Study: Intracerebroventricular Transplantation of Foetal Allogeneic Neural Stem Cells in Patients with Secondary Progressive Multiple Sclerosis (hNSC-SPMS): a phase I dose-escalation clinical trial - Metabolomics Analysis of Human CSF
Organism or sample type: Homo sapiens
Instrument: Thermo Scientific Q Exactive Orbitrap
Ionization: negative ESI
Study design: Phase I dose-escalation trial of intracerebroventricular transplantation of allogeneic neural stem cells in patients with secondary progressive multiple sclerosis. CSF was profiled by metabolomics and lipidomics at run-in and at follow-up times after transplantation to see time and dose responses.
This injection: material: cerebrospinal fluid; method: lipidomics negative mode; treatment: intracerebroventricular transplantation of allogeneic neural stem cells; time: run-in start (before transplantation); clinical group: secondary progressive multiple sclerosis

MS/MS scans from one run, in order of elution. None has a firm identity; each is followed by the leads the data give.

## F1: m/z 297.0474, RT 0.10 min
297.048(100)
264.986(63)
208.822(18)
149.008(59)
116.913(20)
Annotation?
Likely inorganic or metal-containing ion.

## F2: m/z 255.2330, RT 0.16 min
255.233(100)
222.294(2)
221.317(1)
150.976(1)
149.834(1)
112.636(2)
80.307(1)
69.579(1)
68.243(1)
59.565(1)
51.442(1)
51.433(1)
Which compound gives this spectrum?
Ion formula probably C16H31O2-. A better scan would help confirm this.

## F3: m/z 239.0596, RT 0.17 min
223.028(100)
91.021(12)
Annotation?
Ranked ion formulas (unconfirmed): C11H12ClN2O2-, score 0.85. Top candidate: [M-H]- of C11H13ClN2O2.

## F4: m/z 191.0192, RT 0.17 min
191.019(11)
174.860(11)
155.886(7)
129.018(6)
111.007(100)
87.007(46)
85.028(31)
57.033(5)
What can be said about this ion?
Ion formula C6H7O7-; adduct and structure open. A better scan would help confirm this.

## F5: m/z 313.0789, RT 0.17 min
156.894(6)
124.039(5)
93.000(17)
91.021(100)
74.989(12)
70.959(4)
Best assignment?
Ranked ion formulas (unconfirmed): C14H12F3N2O3-, score 0.18.

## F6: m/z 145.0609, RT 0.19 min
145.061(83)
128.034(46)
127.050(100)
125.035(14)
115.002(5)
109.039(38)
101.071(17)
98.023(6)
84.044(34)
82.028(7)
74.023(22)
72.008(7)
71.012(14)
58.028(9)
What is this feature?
Neutral losses: NH3 to 128.034, H2O to 127.050, 2 H2O to 109.039, CO2 to 101.071.

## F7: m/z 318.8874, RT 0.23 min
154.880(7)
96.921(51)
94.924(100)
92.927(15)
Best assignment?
Likely inorganic or metal-containing ion.

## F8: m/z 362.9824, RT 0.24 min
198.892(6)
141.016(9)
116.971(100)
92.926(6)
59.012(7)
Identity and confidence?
Probably not a sample metabolite as such: salt cluster ion, C8H12O8ClNa4-.

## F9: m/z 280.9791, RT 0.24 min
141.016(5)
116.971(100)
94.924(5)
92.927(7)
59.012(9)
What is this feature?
Probably not a sample metabolite as such: salt cluster ion, C6H9O6ClNa3-.

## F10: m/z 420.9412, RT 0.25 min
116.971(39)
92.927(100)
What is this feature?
Likely inorganic or metal-containing ion.

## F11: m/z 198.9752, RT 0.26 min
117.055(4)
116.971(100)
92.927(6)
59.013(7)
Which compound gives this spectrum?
Likely inorganic or metal-containing ion.

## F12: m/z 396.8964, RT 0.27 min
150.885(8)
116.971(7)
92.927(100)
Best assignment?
Likely inorganic or metal-containing ion.

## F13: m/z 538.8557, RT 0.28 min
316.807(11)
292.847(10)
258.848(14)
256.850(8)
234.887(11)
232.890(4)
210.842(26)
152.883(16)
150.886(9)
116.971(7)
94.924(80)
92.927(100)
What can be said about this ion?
Likely inorganic or metal-containing ion.

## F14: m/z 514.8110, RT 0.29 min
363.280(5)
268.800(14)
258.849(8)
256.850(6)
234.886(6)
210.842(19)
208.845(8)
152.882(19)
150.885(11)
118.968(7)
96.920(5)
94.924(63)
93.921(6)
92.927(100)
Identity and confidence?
Likely inorganic or metal-containing ion.

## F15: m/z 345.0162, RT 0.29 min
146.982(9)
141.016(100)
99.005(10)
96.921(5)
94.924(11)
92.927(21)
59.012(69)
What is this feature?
Probably not a sample metabolite as such: salt cluster ion, C8H13O9Na4-.

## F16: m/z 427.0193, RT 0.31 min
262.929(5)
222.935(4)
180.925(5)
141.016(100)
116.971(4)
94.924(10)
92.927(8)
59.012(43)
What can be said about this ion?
Probably not a sample metabolite as such: salt cluster ion, C10H16O11Na5-. A better scan would help confirm this.

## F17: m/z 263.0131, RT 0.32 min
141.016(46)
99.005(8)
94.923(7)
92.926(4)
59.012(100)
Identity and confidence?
Probably not a sample metabolite as such: salt cluster ion, C6H10O7Na3-.

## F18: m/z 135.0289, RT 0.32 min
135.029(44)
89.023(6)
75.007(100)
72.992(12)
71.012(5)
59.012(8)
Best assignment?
Ion formula C4H7O5-; adduct and structure open.

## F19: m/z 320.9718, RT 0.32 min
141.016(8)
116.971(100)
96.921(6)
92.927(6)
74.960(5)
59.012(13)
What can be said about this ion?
Likely inorganic or metal-containing ion.

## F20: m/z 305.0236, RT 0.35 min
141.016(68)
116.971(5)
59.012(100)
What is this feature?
Probably not a sample metabolite as such: salt cluster ion, C8H12O8Na3-. A better scan would help confirm this.

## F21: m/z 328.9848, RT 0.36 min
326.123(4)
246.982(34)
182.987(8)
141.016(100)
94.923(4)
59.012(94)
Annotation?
Ranked ion formulas (unconfirmed): C9H7N4O6P2-, score 0.15.

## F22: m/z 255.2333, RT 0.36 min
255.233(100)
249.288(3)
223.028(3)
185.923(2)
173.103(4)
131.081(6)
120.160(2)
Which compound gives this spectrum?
Ion formula C16H31O2-; adduct and structure open.

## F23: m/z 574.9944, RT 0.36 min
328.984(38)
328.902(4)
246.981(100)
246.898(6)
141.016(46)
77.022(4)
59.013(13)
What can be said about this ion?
Likely inorganic or metal-containing ion.

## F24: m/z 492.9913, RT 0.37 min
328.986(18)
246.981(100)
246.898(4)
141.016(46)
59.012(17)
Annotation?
Likely inorganic or metal-containing ion.

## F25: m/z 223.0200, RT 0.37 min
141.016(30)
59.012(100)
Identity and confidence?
Probably not a sample metabolite as such: salt cluster ion, C6H9O6Na2-.

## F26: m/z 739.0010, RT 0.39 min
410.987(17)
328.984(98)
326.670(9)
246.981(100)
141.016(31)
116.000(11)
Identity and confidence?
Probably not a sample metabolite as such: salt cluster ion, C14H23N2O21Na8-. A better scan would help confirm this.

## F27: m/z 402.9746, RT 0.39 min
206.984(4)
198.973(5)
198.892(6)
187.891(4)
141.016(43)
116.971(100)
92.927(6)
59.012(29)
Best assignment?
Likely inorganic or metal-containing ion.

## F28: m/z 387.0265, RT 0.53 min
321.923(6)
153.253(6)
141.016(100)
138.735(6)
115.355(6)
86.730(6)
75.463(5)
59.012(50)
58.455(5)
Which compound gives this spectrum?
Probably not a sample metabolite as such: salt cluster ion, C10H15O10Na4-. A better scan would help confirm this.

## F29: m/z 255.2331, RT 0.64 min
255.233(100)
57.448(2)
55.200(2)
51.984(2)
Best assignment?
Ion formula C16H31O2-; adduct and structure open. A better scan would help confirm this.
